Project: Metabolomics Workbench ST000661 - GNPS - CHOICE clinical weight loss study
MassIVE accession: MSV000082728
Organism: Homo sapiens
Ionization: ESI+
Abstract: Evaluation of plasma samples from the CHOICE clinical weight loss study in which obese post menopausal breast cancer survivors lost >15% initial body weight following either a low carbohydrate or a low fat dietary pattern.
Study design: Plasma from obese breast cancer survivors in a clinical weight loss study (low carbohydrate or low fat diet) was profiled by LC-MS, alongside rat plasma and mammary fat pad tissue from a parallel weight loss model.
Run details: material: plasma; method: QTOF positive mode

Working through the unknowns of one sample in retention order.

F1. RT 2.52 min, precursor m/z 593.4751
195.0349/0.02;201.1617/0.01;207.1821/0.01;277.2154/0.03 [C18H29O2+];279.2319/0.06 [C18H31O2+];280.2332/0.02;295.2252/0.02;305.2407/0.02;317.1660/0.01;319.1983/0.04;339.2452/0.01;387.3640/0.01 [C27H47O+];389.3440/0.01 [C26H45O2+];403.3513/0.07;421.3655/0.01;465.3844/0.02;473.3465/0.04;515.3510/0.01;529.4610/0.04 [C35H61O3+];533.2842/0.02;533.3544/0.09;557.4529/0.08;558.4666/0.05 [C36H62O4+•];575.4672/0.25 [C36H63O5+];576.4764/0.03 [C36H64O5+•];593.4754/1.00 [C36H65O6+ precursor]
Annotation?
Composition C36H65O6+; not identified further. A better scan would help confirm this. Estimated probability 0.91.

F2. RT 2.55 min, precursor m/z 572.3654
104.1092/0.06;146.9897/0.02;513.2941/0.46 [C25H47NaO7P+];572.3698/1.00 [C28H56NNaO7P+ precursor]
Annotation?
C28H56NNaO7P+; most likely C28H56NO7P as [M+Na]+. No structure assigned. Likely class: Glycerophospholipids. Estimated probability 0.95.

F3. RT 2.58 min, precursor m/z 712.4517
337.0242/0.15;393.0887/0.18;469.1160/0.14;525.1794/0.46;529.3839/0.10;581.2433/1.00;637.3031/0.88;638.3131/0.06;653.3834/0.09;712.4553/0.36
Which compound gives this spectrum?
Best ion formula, uncertain: C38H67NO9P+. A better scan would help confirm this. Much of the strong signal is not assigned to this ion.

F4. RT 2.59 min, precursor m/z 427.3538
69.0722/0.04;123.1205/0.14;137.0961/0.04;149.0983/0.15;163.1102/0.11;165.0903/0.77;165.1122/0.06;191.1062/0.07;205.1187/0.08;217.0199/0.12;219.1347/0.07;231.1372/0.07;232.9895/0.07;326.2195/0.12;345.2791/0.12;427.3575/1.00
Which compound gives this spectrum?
Best ion formula, uncertain: C29H47O2+. A better scan would help confirm this.

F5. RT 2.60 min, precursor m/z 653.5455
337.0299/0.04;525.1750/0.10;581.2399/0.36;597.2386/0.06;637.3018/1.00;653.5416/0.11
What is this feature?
Best ion formula, uncertain: C38H73N2O6+. This ion alone may not settle the call. Much of the strong signal is not assigned to this ion.

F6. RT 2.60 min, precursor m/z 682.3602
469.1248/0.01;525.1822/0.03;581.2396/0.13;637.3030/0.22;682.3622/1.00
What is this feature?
Precursor loses C2H7N to 637.3030. Tentative formulas, best first: C35H56NO10S+ (79% of fragment height).

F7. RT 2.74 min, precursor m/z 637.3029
337.0239/0.05 [C11H15O8P2+];393.0868/0.06 [C15H23O8P2+];469.1171/0.03 [C21H27O8P2+];525.1799/0.16 [C25H35O8P2+];581.2426/0.57 [C29H43O8P2+];637.3050/1.00 [C33H51O8P2+ precursor]
What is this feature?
Best ion formula, uncertain: C33H51O8P2+. This ion alone may not settle the call. Estimated probability 0.75.

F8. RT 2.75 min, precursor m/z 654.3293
525.1782/0.10;581.2427/0.40 [C29H43O8P2+];637.3053/1.00 [C33H51O8P2+];654.3306/0.17 [C33H54NO8P2+ precursor]
Best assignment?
Tentatively CC(C)(C)c1ccc(OP2(=O)OCC3(CO2)COP(=O)(Oc2ccc(C(C)(C)C)cc2C(C)(C)C)OC3)c(C(C)(C)C)c1 (C33H50O8P2, [M+NH4]+). Estimated probability 0.63.
Possible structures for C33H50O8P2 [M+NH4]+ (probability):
CC(C)(C)c1ccc(OP2(=O)OCC3(CO2)COP(=O)(Oc2ccc(C(C)(C)C)cc2C(C)(C)C)OC3)c(C(C)(C)C)c1: 63%
other: 37%

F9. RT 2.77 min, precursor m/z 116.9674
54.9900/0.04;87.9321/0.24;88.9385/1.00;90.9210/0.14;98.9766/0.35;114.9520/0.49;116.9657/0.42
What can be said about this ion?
Reads as inorganic or metal-containing ion. Estimated probability 0.80.

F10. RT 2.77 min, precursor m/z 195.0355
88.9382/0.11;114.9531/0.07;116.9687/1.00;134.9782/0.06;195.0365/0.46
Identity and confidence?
Reads as inorganic or metal-containing ion. Estimated probability 0.80.

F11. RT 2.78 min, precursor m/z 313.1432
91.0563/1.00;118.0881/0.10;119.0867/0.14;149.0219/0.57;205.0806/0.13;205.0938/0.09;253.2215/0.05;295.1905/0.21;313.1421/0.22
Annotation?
Composition C19H21O4+; not identified further. A better scan would help confirm this. Much of the strong signal is not assigned to this ion.

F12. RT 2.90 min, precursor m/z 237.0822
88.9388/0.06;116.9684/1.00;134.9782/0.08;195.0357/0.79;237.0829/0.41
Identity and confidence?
Probably not a sample metabolite as such: calcium adduct ion, CaC8H21O3S+. Estimated probability 0.93.

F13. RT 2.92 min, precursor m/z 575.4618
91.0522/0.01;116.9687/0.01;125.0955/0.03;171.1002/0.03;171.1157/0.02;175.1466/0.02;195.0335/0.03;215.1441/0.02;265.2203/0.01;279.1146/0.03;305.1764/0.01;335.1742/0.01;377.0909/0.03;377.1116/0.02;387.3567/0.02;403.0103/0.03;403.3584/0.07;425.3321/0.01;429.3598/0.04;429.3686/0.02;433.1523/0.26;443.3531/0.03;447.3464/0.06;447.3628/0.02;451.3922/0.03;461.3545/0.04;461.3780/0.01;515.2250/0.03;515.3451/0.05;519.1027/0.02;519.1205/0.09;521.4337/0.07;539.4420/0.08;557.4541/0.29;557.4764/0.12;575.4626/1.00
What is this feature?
Precursor loses H2O to 557.4541, 2 H2O to 539.4420, 3 H2O to 521.4337.

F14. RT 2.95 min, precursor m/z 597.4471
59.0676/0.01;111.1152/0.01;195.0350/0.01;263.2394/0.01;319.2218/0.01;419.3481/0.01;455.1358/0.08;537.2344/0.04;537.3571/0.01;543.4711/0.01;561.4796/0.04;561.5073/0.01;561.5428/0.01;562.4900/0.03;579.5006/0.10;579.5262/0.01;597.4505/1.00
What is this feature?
Best ion formula, uncertain: C36H62NaO5+. This ion alone may not settle the call.

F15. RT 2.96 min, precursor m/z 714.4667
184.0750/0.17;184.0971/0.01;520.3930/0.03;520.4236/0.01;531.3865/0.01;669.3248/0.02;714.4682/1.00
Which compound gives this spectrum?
Best ion formula, uncertain: C38H69NO9P+.

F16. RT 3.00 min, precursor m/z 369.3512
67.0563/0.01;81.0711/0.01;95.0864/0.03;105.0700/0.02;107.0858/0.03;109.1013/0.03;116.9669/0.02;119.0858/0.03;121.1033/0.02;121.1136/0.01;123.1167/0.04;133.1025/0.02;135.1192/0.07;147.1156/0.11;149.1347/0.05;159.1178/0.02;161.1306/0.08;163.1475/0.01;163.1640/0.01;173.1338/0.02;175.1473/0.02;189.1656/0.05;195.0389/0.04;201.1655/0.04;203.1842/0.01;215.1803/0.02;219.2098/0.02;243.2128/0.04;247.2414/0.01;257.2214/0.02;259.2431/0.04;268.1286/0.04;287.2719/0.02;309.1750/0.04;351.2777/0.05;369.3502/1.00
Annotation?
Composition C27H45+; not identified further.
